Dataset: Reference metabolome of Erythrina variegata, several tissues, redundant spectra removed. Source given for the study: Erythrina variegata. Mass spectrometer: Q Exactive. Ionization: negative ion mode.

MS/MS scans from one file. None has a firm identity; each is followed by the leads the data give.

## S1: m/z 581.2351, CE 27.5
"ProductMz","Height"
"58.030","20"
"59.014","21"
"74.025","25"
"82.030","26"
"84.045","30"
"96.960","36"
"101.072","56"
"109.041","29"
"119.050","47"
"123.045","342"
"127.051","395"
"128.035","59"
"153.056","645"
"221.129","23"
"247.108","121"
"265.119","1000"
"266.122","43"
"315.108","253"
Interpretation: Low-mass fragments fit 153.056 C8H9O3-, 128.035 C5H6NO3-, 127.051 C5H7N2O2-, 123.045 C7H7O2-, 101.072 C4H9N2O-. Candidate ion formulas, none certain: C27H37N2O12- 0.38. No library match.

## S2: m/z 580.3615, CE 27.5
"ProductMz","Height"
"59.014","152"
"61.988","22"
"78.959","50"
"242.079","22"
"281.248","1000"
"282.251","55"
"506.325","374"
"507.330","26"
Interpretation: A weak lead: LPC 18:1, C26H52NO7P, [M+CH3COO]-. Confidence 0.58.
Assigned peaks: 59.014: C2H3O2-; 78.959: O3P-; 281.248: C18H33O2-; 506.325: C25H49NO7P- loss of C3H6O2

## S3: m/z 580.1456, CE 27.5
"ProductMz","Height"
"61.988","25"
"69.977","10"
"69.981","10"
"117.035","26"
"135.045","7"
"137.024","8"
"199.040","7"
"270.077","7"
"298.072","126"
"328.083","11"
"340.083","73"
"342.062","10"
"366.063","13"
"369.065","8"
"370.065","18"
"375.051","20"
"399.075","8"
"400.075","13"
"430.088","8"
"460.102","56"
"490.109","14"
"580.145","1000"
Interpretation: Candidate ion formulas, none certain: C29H26NO12- 0.77. If C29H26NO12-: fragments: 375.051 C21H11O7-, 366.063 C19H12NO7-, 342.062 C17H12NO7-, 340.083 C18H14NO6-, 328.083 C17H14NO6-, 298.072 C16H12NO5-, 270.077 C15H12NO4-, 199.040 C12H7O3-, 137.024 C7H5O3-, 135.045 C8H7O2-, 117.035 C8H5O-. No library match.

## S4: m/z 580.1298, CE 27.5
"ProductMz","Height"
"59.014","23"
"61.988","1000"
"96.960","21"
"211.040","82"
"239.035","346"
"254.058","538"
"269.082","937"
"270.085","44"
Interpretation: No formula scored well. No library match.

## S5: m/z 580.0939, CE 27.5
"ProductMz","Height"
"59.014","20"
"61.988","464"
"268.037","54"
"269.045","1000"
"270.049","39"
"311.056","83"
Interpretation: Candidate ion formulas, none certain: C24H22NO16- 0.77. If C24H22NO16-: peaks explained: 311.056 C17H11O6-, 269.045 C15H9O5-. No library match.

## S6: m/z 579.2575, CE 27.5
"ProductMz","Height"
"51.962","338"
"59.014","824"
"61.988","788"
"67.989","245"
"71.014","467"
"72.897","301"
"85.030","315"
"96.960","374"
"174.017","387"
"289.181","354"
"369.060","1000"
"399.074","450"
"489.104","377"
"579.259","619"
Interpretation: Low-mass fragments fit 85.030 C4H5O2-, 71.014 C3H3O2-, 59.014 C2H3O2-. No formula scored well. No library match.

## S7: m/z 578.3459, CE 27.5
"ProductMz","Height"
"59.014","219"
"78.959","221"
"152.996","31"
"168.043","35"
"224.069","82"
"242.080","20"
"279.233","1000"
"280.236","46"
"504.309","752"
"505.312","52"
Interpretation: A weak lead: LPC 18:2, C26H50NO7P, [M+CH3COO]-. Confidence 0.50.
Assigned peaks: 59.014: C2H3O2-; 78.959: O3P-; 224.069: C7H15NO5P-; 279.233: C18H31O2-; 504.309: C25H47NO7P- loss of C3H6O2

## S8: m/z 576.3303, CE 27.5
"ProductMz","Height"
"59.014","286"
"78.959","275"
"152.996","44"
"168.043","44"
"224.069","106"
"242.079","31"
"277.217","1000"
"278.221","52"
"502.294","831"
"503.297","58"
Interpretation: Likely formula C26H48NO7P ([M+CH3COO]-, ion C28H51NO9P-). Confidence 0.85.
Assigned peaks: 59.014: C2H3O2-; 78.959: O3P-; 152.996: C3H6O5P-; 168.043: C4H11NO4P-; 224.069: C7H15NO5P-; 277.217: C18H29O2-; 502.294: C25H45NO7P- loss of C3H6O2
